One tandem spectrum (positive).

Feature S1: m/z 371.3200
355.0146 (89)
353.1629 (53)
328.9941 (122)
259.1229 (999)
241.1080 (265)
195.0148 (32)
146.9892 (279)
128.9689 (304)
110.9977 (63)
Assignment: The ion is C22H43O4+. A better scan would help confirm this. Some main peaks are unassigned, so the spectrum may be mixed. Eluted at 44.1 min.

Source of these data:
Organism or sample type: Mus musculus
Mass spectrometer: LTQ Orbitrap Velos
Preparation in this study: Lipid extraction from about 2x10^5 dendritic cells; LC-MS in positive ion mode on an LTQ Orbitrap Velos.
Material: dendritic cells
Treatment: West Nile virus wild type (WNV-NY)
Method: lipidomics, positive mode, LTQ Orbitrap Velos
Time: 8 h
Project: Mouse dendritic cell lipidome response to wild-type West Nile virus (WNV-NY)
